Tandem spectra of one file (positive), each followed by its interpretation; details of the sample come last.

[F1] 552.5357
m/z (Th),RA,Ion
550.6274,100,
60.0451,72,C2H6NO+
552.5308,37,C35H70NO3+ (precursor)
57.0706,34,C4H9+
300.2887,27,
282.2784,24,C18H36NO+
71.0860,16,C5H11+
95.0858,14,C7H11+
298.3462,13,C20H44N+
313.1806,12,
296.2941,11,C19H38NO+
67.0547,6,C5H7+
81.0703,6,C6H9+
85.1016,6,C6H13+
58.0657,5,C3H8N+
55.0550,4,C4H7+
69.0703,4,C5H9+
83.0860,4,
What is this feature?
Tentative composition C35H70NO3+. tR 5.3 min.

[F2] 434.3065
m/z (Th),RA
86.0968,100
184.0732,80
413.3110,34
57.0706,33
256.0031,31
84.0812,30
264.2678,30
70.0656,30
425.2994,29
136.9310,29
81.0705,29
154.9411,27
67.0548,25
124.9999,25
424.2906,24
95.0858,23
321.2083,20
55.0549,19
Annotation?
Fragments with one fitting formula: 95.0858 C7H11+, 86.0968 C5H12N+, 84.0812 C5H10N+, 81.0705 C6H9+, 70.0656 C4H8N+, 67.0548 C5H7+, 57.0706 C4H9+, 55.0549 C4H7+. tR 5.9 min.

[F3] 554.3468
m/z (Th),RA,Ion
104.1072,100,C5H14NO+
184.0732,59,C5H15NO4P+
86.0968,43,C5H12N+
369.3357,28,C23H45O3+ (C3H8NO6P lost)
88.0397,25,C3H6NO2+
124.9999,24,C2H6O4P+
98.9845,19,H4O4P+
57.0706,15,C4H9+
60.0814,14,C3H10N+
106.0502,11,C3H8NO3+
155.0103,10,C3H8O5P+
552.4083,10,
60.0451,10,C2H6NO+
71.0861,9,C5H11+
370.3388,8,
105.1103,7,
71.0735,6,
449.3033,6,C23H46O6P+ (C3H7NO3 lost)
Which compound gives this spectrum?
Tentatively the lipid LPS 20:0 (C26H52NO9P, [M+H]+). tR 3.3 min.

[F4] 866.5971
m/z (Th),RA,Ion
184.0732,100,C5H15NO4P+
86.0969,32,C5H12N+
124.9999,22,C2H6O4P+
185.0767,8,
71.0735,4,
98.9845,4,
104.1073,2,
87.1001,2,
Which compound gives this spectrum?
Tentatively the lipid PC 40:6;O2 (C48H84NO10P, [M+H]+). tR 4.7 min.

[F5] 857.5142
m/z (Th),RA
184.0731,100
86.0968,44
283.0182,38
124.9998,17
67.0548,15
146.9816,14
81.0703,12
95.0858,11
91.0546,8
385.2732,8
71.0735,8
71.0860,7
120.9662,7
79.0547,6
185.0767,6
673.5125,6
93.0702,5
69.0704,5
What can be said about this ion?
Fragments with one fitting formula: 95.0858 C7H11+, 93.0702 C7H9+, 91.0546 C7H7+, 86.0968 C5H12N+, 81.0703 C6H9+, 79.0547 C6H7+, 71.0860 C5H11+, 69.0704 C5H9+, 67.0548 C5H7+. tR 5.4 min.

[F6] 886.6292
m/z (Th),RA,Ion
184.0731,100,
86.0968,62,C5H12N+
146.9816,30,C2H5NaO4P+
703.5611,21,
124.9998,21,
827.5543,16,C47H81NaO8P+ (C3H9N lost)
886.6275,12,C50H90NNaO8P+ (precursor)
71.0735,10,
828.5551,10,C46H80NNaO8P+ (C4H10 lost)
91.0545,9,C7H7+
704.5653,9,
81.0704,8,C6H9+
67.0548,8,C5H7+
95.0860,7,C7H11+
607.2544,7,
547.2335,6,
69.0705,6,C5H9+
79.0547,5,C6H7+
What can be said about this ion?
Tentative composition C50H90NNaO8P+. Likely class: Glycerophospholipids. tR 4.7 min.

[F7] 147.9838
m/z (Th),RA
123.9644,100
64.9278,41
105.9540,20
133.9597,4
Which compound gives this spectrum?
Reads as inorganic or metal-containing ion. tR 5.4 min.

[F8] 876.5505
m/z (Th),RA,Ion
184.0732,100,
86.0968,43,C5H12N+
124.9998,22,
693.4833,12,
146.9816,12,C2H5NaO4P+
71.0735,7,
694.4871,6,
91.0546,5,C7H7+
817.4766,5,C47H71NaO8P+ (C3H9N lost)
67.0548,4,C5H7+
185.0769,4,
98.9845,4,
79.0547,4,
876.5451,3,C50H80NNaO8P+ (precursor)
81.0704,3,
104.1073,3,
93.0702,3,
Best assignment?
Tentative composition C50H80NNaO8P+. Likely class: Glycerophospholipids. tR 3.6 min.

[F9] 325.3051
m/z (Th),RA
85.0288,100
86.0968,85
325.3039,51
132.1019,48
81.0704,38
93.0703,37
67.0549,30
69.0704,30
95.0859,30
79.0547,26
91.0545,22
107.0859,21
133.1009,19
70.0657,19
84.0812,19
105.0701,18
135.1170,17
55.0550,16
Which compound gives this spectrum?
Fragments with one fitting formula: 107.0859 C8H11+, 105.0701 C8H9+, 95.0859 C7H11+, 93.0703 C7H9+, 91.0545 C7H7+, 86.0968 C5H12N+, 85.0288 C4H5O2+, 84.0812 C5H10N+, 81.0704 C6H9+, 79.0547 C6H7+, 70.0657 C4H8N+, 69.0704 C5H9+, 67.0549 C5H7+, 55.0550 C4H7+. tR 2.7 min.

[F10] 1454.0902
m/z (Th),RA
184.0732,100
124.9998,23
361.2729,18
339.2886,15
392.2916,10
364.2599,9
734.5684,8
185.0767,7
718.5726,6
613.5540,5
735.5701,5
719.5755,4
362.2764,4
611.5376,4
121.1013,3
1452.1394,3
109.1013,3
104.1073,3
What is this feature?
Likely the lipid PC O-32:2 (C40H78NO7P, [2M+Na]+). This ion alone may not settle the call. tR 4.4 min.

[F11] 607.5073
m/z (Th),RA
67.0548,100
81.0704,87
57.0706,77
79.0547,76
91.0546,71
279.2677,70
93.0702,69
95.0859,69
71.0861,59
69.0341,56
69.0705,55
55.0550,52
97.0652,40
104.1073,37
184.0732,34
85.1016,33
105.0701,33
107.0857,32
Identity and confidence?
Candidate ion formulas, none certain: C36H67N2O5+ 0.12. Fragments with one fitting formula: 107.0857 C8H11+, 105.0701 C8H9+, 104.1073 C5H14NO+, 97.0652 C6H9O+, 95.0859 C7H11+, 93.0702 C7H9+, 91.0546 C7H7+, 85.1016 C6H13+, 81.0704 C6H9+, 79.0547 C6H7+, 71.0861 C5H11+, 69.0705 C5H9+, 69.0341 C4H5O+, 67.0548 C5H7+, 57.0706 C4H9+, 55.0550 C4H7+. tR 3.9 min.

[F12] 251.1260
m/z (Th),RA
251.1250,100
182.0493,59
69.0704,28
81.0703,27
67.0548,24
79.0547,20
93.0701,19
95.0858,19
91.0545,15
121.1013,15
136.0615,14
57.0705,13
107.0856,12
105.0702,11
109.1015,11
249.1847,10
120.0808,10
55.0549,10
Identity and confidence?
Fragments with one fitting formula: 121.1013 C9H13+, 120.0808 C8H10N+, 109.1015 C8H13+, 107.0856 C8H11+, 95.0858 C7H11+, 93.0701 C7H9+, 81.0703 C6H9+, 79.0547 C6H7+, 69.0704 C5H9+, 67.0548 C5H7+, 57.0705 C4H9+, 55.0549 C4H7+. tR 2.6 min.

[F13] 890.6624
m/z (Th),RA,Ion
184.0732,100,
86.0968,32,C5H12N+
124.9998,21,
67.0548,5,C5H7+
146.9816,5,C2H5NaO4P+
185.0765,4,
71.0735,4,
505.2318,4,
81.0704,4,
95.0858,3,
98.9845,3,
890.6671,3,C50H94NNaO8P+ (precursor)
104.1073,2,
93.0703,2,
69.0704,2,
What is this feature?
Tentative composition C50H94NNaO8P+. Likely class: Glycerophospholipids. This ion alone may not settle the call. tR 5.3 min.

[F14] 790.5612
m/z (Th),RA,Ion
184.0733,100,C5H15NO4P+
86.0969,32,C5H12N+
124.9999,22,C2H6O4P+
185.0768,9,
60.0815,6,C3H10N+
98.9845,4,
71.0735,4,
87.1001,3,
605.5509,2,
104.1073,2,
Best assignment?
Tentatively the lipid PC 34:2;O2 (C42H80NO10P, [M+H]+). tR 5.7 min.

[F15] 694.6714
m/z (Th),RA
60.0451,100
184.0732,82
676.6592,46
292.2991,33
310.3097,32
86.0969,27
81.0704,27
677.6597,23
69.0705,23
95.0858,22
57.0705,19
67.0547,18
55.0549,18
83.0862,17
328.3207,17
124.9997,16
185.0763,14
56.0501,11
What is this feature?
Fragments with one fitting formula: 95.0858 C7H11+, 86.0969 C5H12N+, 83.0862 C6H11+, 81.0704 C6H9+, 69.0705 C5H9+, 67.0547 C5H7+, 60.0451 C2H6NO+, 57.0705 C4H9+, 56.0501 C3H6N+, 55.0549 C4H7+. tR 5.2 min.

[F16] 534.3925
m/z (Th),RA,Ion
534.3917,100,C28H57NO6P+ (precursor)
362.3775,85,C25H48N+ (C3H9O6P lost)
380.3876,70,
516.3798,44,C28H55NO5P+ (H2O lost)
104.1072,42,C5H14NO+
98.9845,33,H4O4P+
84.0812,33,C5H10N+
55.0550,31,C4H7+
70.0657,31,C4H8N+
363.3818,27,
395.3508,27,
69.0705,25,C5H9+
81.0703,24,C6H9+
86.0968,24,C5H12N+
155.0102,22,C3H8O5P+
67.0548,22,C5H7+
83.0861,21,C6H11+
62.0607,21,C2H8NO+
Which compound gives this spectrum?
Tentatively the lipid LPC O-20:2 (C28H56NO6P, [M+H]+). tR 3.3 min.

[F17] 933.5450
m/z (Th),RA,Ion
283.0184,100,C6H13NaO9P+
286.9897,86,
673.5151,23,
933.5446,19,C49H83NaO13P+ (precursor)
95.0859,16,C7H11+
931.7635,16,
67.0548,15,C5H7+
91.0545,15,C7H7+
81.0703,15,C6H9+
931.5349,13,
79.0547,12,C6H7+
287.9937,11,
674.5193,10,
124.9377,9,
651.5330,9,
184.0733,9,
93.0702,9,C7H9+
203.0526,8,C6H12NaO6+
What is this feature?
Ion C49H83NaO13P+, likely [M+Na]+ of C49H83O13P; structure open. Likely class: Glycerophospholipids. tR 5.5 min.

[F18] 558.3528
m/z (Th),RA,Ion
104.1072,100,C5H14NO+
515.3103,70,C25H49NaO7P+ (C2H5N lost)
86.0968,53,C5H12N+
558.3497,39,C27H54NNaO7P+ (precursor)
74.0969,39,C4H12N+
501.3370,20,C27H50O6P+ (H4NNaO lost)
497.2992,19,C25H47NaO6P+ (C2H7NO lost)
516.3135,17,
120.9661,15,
195.0028,15,C3H9NaO6P+
81.0704,13,C6H9+
124.9998,12,
95.0859,12,C7H11+
69.0704,11,C5H9+
55.0549,11,C4H7+
67.0548,11,C5H7+
419.3514,10,C25H48NaO3+ (C2H6NO4P lost)
71.0735,10,
Best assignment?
Ion C27H54NNaO7P+, likely [M+Na]+ of C27H54NO7P; structure open. Likely class: Glycerophospholipids. tR 3.2 min.

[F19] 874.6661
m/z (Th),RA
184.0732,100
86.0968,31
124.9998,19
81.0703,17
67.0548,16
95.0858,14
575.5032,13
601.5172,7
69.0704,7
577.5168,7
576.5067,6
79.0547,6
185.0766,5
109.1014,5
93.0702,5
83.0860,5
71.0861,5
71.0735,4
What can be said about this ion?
Fragments with one fitting formula: 95.0858 C7H11+, 86.0968 C5H12N+, 81.0703 C6H9+, 79.0547 C6H7+, 69.0704 C5H9+, 67.0548 C5H7+. tR 5.2 min.

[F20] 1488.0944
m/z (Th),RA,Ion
184.0732,100,C5H15NO4P+
124.9999,20,C2H6O4P+
782.5676,12,
706.5363,11,
1488.0997,7,C82H157N2O16P2+ (precursor)
783.5711,4,
185.0767,4,
707.5401,3,
104.1073,2,
Best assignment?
Tentative composition C82H157N2O16P2+. tR 3.8 min.

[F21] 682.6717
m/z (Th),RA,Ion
60.0451,100,C2H6NO+
664.6599,37,C43H86NO3+ (H2O lost)
57.0706,35,C4H9+
310.3094,29,
95.0857,21,C7H11+
292.2989,21,
81.0703,18,C6H9+
67.0549,17,C5H7+
328.3201,17,
69.0706,15,C5H9+
665.6644,15,
55.0549,14,C4H7+
71.0860,14,C5H11+
282.2783,12,
79.0546,11,C6H7+
82.0655,11,C5H8N+
109.1014,10,C8H13+
354.3732,9,C23H48NO+
Identity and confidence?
Tentatively the lipid Cer 43:0;O3 (C43H87NO4, [M+H]+). tR 5.3 min.

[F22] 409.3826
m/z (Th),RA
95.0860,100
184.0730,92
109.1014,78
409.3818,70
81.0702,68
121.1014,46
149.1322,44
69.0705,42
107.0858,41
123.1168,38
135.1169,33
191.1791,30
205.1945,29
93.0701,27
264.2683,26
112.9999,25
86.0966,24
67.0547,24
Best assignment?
Fragments with one fitting formula: 149.1322 C11H17+, 135.1169 C10H15+, 123.1168 C9H15+, 121.1014 C9H13+, 109.1014 C8H13+, 107.0858 C8H11+, 95.0860 C7H11+, 93.0701 C7H9+, 86.0966 C5H12N+, 81.0702 C6H9+, 69.0705 C5H9+, 67.0547 C5H7+. tR 4.0 min.

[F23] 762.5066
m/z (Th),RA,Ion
184.0732,100,
86.0968,31,C5H12N+
124.9999,21,
185.0768,7,
60.0814,6,C3H10N+
621.4864,4,C39H66NaO4+ (C2H8NO4P lost)
71.0735,3,
98.9844,3,
91.0546,2,
67.0548,2,
104.1073,2,
87.1000,2,
81.0704,2,
What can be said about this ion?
Tentative composition C41H74NNaO8P+. Likely class: Glycerophospholipids. tR 3.7 min.

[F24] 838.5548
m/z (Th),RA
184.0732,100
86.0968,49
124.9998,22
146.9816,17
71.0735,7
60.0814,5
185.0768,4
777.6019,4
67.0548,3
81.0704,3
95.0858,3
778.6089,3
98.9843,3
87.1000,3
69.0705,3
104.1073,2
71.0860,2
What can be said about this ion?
Fragments with one fitting formula: 86.0968 C5H12N+, 60.0814 C3H10N+. tR 3.5 min.

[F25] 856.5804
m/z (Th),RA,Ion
184.0732,100,
86.0968,44,C5H12N+
124.9998,21,
146.9817,13,C2H5NaO4P+
71.0735,7,
67.0548,6,C5H7+
185.0771,6,
673.5146,6,
60.0814,6,C3H10N+
91.0545,6,C7H7+
81.0703,5,C6H9+
93.0702,4,C7H9+
95.0859,4,C7H11+
385.2733,4,
674.5182,4,
797.5052,4,
98.9845,4,
79.0547,4,
Best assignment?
Tentative composition C48H84NNaO8P+. Likely class: Glycerophospholipids. This ion alone may not settle the call. tR 4.7 min.

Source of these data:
Organism or sample type: Mus musculus
Mass spectrometer: Q Exactive Plus
Study design: Large intestine tissue from mice infected with Trypanosoma cruzi (acute stage) or uninfected was profiled by untargeted metabolomics. Infected mice were treated for 10 days with carnitine, benznidazole or vehicle to see how treatment changes the gut metabolome.
Health: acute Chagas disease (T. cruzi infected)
Intestine segment position: B
Material: large intestine tissue
Time: 10 days of treatment
Treatment: vehicle
Dataset: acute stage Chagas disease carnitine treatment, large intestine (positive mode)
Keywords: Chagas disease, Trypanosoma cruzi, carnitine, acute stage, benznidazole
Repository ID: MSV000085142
